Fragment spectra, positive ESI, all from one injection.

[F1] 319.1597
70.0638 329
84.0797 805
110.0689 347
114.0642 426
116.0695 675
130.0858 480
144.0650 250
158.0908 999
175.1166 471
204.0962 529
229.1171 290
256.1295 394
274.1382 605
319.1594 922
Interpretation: Precursor loses CH3NO to 274.1382. Ranked ion formulas (unconfirmed): C12H23N4O6+ (score 0.74, explains 87%). If right, neutral C12H22N4O6, [M+H]+. Under C12H23N4O6+: fragment formulas: 274.1382 C11H20N3O5+, 229.1171 C10H17N2O4+, 204.0962 C7H14N3O4+, 175.1166 C6H15N4O2+, 158.0908 C6H12N3O2+, 144.0650 C6H10NO3+, 130.0858 C6H12NO2+, 116.0695 C5H10NO2+, 114.0642 C4H8N3O+, 110.0689 C5H8N3+, 84.0797 C5H10N+, 70.0638 C4H8N+. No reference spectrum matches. RT = 15 s

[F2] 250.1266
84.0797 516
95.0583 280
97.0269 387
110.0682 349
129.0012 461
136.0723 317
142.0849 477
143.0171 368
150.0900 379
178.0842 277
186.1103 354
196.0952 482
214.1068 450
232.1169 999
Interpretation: Ion C10H20NO6+, likely [M+H]+ of C10H19NO6; structure open. (p = 0.90). RT = 15 s.
Structure candidates for C10H19NO6 [M+H]+, most likely first: O=C(O)CCCCNCC(=O)C(O)C(O)CO (in silico): 6% | O=C(O)CCCCNCC1(O)OCC(O)C1O: 5% | none of these: 89%
Fragment ions: 232.1169 C10H18NO5+ (loss of H2O) | 214.1068 C10H16NO4+ (loss of 2 H2O) | 196.0952 C10H14NO3+ (loss of 3 H2O) | 186.1103 C9H16NO3+ (loss of CH2O2 + H2O) | 178.0842 C10H12NO2+ (loss of H8O4) | 150.0900 C9H12NO+ (loss of CH8O5) | 142.0849 C7H12NO2+ (loss of C3H8O4) | 97.0269 C5H5O2+ (loss of C5H15NO4) | 84.0797 C5H10N+ (loss of C5H10O6)

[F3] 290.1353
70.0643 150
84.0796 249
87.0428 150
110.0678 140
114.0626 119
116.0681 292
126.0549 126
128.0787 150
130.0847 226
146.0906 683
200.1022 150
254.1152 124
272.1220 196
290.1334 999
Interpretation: Precursor loses H2O to 272.1220. By mass alone: 126.0549 C6H8NO2+, 116.0681 C5H10NO2+, 87.0428 C4H7O2+, 84.0796 C5H10N+, 70.0643 C4H8N+. Often a marker: 84.0796 (lysine or pipecolate immonium), 70.0643 (proline immonium); isomers are possible. No formula scored well. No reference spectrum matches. RT = 16 s

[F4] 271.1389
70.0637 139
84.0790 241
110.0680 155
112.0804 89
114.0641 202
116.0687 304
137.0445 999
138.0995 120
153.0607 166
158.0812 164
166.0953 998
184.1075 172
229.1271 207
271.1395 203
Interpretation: [M+H]+ of C11H18N4O4; best candidate, uncertain: CC(=O)NC(CCCNc1nc(O)c(C)[nH]1)C(=O)O. (p = 0.57). RT = 21 s.
Structure candidates for C11H18N4O4 [M+H]+, most likely first: CC(=O)NC(CCCNc1nc(O)c(C)[nH]1)C(=O)O: 57% | none of these: 43%
Fragment ions: 271.1395 C11H19N4O4+ (precursor) | 229.1271 C9H17N4O3+ (loss of C2H2O) | 166.0953 C8H12N3O+ (loss of C3H7NO3) | 137.0445 C5H5N4O+ (loss of C6H14O3) | 116.0687 C5H10NO2+ (loss of C6H9N3O2) | 114.0641 C4H8N3O+ (loss of C7H11NO3) | 84.0790 C5H10N+ (loss of C6H9N3O4) | 70.0637 C4H8N+

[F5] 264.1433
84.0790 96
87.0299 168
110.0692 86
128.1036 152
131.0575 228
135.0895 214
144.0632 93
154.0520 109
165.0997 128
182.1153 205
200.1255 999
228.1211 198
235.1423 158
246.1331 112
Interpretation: Ion formula probably C11H22NO6+. (p = 0.80). RT = 24 s.
Fragment ions: 246.1331 C11H20NO5+ (loss of H2O) | 228.1211 C11H18NO4+ (loss of 2 H2O) | 200.1255 C10H18NO3+ (loss of CH2O2 + H2O) | 182.1153 C10H16NO2+ (loss of CH6O4) | 144.0632 C6H10NO3+ (loss of C5H12O3) | 84.0790 C5H10N+ (loss of C6H12O6)

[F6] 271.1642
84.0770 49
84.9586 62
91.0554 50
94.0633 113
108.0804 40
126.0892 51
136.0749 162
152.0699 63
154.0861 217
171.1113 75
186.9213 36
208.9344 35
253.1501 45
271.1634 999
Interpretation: Ion formula probably C13H23N2O4+. A better scan would help confirm this. (p = 0.81). RT = 135 s.
Fragment ions: 271.1634 C13H23N2O4+ (precursor) | 253.1501 C13H21N2O3+ (loss of H2O) | 171.1113 C8H15N2O2+ (loss of C5H8O2) | 152.0699 C8H10NO2+ (loss of C5H13NO2) | 136.0749 C8H10NO+ (loss of C5H13NO3) | 126.0892 C7H12NO+ (loss of C6H11NO3) | 108.0804 C7H10N+ (loss of C6H13NO4) | 94.0633 C6H8N+ (loss of C7H15NO4)

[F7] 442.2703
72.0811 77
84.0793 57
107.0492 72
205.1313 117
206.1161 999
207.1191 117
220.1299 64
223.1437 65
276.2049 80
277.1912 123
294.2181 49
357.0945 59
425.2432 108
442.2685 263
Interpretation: Ion C25H36N3O4+, likely [M+H]+ of C25H35N3O4; structure open. (p = 0.84). RT = 186 s.
Structure candidates for C25H35N3O4 [M+H]+, most likely first: NCCCCN(CCCNC(=O)CCc1ccc(O)cc1)C(=O)CCc1ccc(O)cc1 (in silico): 11% | O=C(CCc1ccc(O)cc1)NCCCCNCCCNC(=O)CCc1ccc(O)cc1 (in silico): 5% | none of these: 84%
Fragment ions: 442.2685 C25H36N3O4+ (precursor) | 294.2181 C21H28N+ (loss of C4H8N2O4) | 277.1912 C21H25+ (loss of C4H11N3O4) | 276.2049 C16H26N3O+ (loss of C9H10O3) | 220.1299 C13H18NO2+ | 206.1161 C12H16NO2+ | 205.1313 C12H17N2O+ | 107.0492 C7H7O+ | 84.0793 C5H10N+ | 72.0811 C4H10N+

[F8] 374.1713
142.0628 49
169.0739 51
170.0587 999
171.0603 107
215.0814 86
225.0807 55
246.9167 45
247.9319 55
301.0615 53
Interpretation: Ion formula probably C19H24N3O5+. A better scan would help confirm this. (p = 0.73). RT = 211 s.
Fragment ions: 170.0587 C11H8NO+ | 169.0739 C11H9N2+ | 142.0628 C10H8N+

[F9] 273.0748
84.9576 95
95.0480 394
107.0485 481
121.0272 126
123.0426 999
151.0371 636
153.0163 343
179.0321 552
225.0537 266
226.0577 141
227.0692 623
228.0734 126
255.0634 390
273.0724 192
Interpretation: [M+H]+ of C15H12O5; best candidate, uncertain: BIDD:ER0071, O=C1c2c(O)cc(O)cc2OCC1c1ccc(O)cc1. (p = 0.51). RT = 252 s.
Structure candidates for C15H12O5 [M+H]+, most likely first: BIDD:ER0071, O=C1c2c(O)cc(O)cc2OCC1c1ccc(O)cc1: 51% | 6-Hydroxydihydrodaidzein, O=C1c2cc(O)c(O)cc2OCC1c1ccc(O)cc1: 18% | 8-Hydroxydihydrodaidzein, O=C1c2ccc(O)c(O)c2OCC1c1ccc(O)cc1: 5% | 7,8-dihydroxy-3-(4-hydroxyphenyl)-3,4-dihydrochromen-2-one, O=C1Oc2c(ccc(O)c2O)CC1c1ccc(O)cc1: 4% | none of these: 22%
Fragment ions: 273.0724 C15H13O5+ (precursor) | 255.0634 C15H11O4+ (loss of H2O) | 227.0692 C14H11O3+ (loss of CH2O2) | 225.0537 C14H9O3+ (loss of CH4O2) | 179.0321 C9H7O4+ (loss of C6H6O) | 153.0163 C7H5O4+ (loss of C8H8O) | 151.0371 C8H7O3+ (loss of C7H6O2) | 123.0426 C7H7O2+ (loss of C8H6O3) | 121.0272 C7H5O2+ (loss of C8H8O3) | 107.0485 C7H7O+ (loss of C8H6O4) | 95.0480 C6H7O+ (loss of C9H6O4)

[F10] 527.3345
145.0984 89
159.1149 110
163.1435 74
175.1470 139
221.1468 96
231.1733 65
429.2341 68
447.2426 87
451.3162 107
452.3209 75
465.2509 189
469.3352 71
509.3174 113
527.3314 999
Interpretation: Precursor loses H2O to 509.3174. By mass alone: 159.1149 C12H15+. No formula scored well. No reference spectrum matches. RT = 285 s

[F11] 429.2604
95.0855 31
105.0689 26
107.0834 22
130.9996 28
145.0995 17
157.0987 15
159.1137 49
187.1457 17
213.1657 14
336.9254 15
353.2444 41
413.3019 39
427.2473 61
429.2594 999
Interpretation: Ion formula probably C24H38NaO5+. A better scan would help confirm this. (p = 0.84). RT = 293 s.
Fragment ions: 429.2594 C24H38NaO5+ (precursor) | 187.1457 C14H19+ | 157.0987 C12H13+ | 145.0995 C11H13+ | 107.0834 C8H11+ | 105.0689 C8H9+ | 95.0855 C7H11+

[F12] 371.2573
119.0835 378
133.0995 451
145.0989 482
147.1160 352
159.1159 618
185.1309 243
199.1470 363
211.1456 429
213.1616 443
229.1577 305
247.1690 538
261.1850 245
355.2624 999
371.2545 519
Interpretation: Ion formula C24H35O3+; adduct and structure open. (p = 1.00). RT = 309 s.
Fragment ions: 371.2545 C24H35O3+ (precursor) | 229.1577 C16H21O+ (loss of C8H14O2) | 213.1616 C16H21+ (loss of C8H14O3) | 211.1456 C16H19+ (loss of C8H16O3) | 199.1470 C15H19+ (loss of C9H16O3) | 185.1309 C14H17+ (loss of C10H18O3) | 159.1159 C12H15+ | 147.1160 C11H15+ | 145.0989 C11H13+ | 133.0995 C10H13+ | 119.0835 C9H11+

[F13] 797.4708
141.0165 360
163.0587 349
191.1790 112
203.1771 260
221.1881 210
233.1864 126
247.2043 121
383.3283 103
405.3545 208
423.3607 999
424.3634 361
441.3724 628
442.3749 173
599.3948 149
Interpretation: Tentatively Soyasaponin III, CC1(C)CC(O)C2(C)CCC3(C)C(=CCC4C5(C)CCC(OC6OC(C(=O)O)C(O)C(O)C6OC6OC(CO)C(O)C(O)C6O)C(C)(CO)C5CCC43C)C2C1 or a related isomer (C42H68O14, [M+H]+). (p = 0.67). RT = 323 s.
Structure candidates for C42H68O14 [M+H]+, most likely first: Soyasaponin III, CC1(C)CC(O)C2(C)CCC3(C)C(=CCC4C5(C)CCC(OC6OC(C(=O)O)C(O)C(O)C6OC6OC(CO)C(O)C(O)C6O)C(C)(CO)C5CCC43C)C2C1: 67% | CC1(C)CC2C3=CCC4C5(C)CCC(OC6OC(C(=O)O)C(O)C(O)C6OC6OC(CO)C(O)C(O)C6O)C(C)(CO)C5CCC4(C)C3(C)CCC2(C)CC1O: 7% | none of these: 26%
Fragment ions: 599.3948 C29H59O12+ (loss of C13H10O2) | 423.3607 C30H47O+ | 405.3545 C23H49O5+ | 383.3283 C27H43O+ | 247.2043 C17H27O+ | 233.1864 C16H25O+ | 221.1881 C15H25O+ | 203.1771 C15H23+ | 191.1790 C14H23+ | 163.0587 C6H11O5+ | 141.0165 C6H5O4+

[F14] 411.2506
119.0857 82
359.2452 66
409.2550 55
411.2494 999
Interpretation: Ion formula probably C24H36NaO4+. A better scan would help confirm this. RT = 344 s

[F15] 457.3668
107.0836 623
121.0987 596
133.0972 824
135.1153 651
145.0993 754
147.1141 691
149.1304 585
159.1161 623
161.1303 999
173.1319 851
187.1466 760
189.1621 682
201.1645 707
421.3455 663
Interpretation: Ion C30H49O3+, likely [M+H]+ of C30H48O3; structure open. (p = 0.75). RT = 351 s.
Fragment ions: 421.3455 C30H45O+ (loss of 2 H2O) | 189.1621 C14H21+ | 187.1466 C14H19+ | 173.1319 C13H17+ | 161.1303 C12H17+ | 159.1161 C12H15+ | 149.1304 C11H17+ | 147.1141 C11H15+ | 145.0993 C11H13+ | 135.1153 C10H15+ | 121.0987 C9H13+ | 107.0836 C8H11+

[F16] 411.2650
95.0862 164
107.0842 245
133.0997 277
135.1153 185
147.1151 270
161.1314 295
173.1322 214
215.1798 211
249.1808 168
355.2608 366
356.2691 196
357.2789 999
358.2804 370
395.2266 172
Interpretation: By mass alone: 161.1314 C12H17+, 147.1151 C11H15+, 135.1153 C10H15+, 133.0997 C10H13+, 107.0842 C8H11+. No formula scored well. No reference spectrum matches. RT = 360 s

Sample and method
Organism or sample type: Mus musculus
MS platform: maXis
Study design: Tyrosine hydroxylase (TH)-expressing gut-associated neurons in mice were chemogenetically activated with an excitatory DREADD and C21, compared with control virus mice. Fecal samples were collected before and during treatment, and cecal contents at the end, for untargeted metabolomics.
Genotype: TH-Cre
Treatment: activating DREADD virus with C21
Time: day 5 of C21
Material: feces
Tags: mouse, enteric nervous system
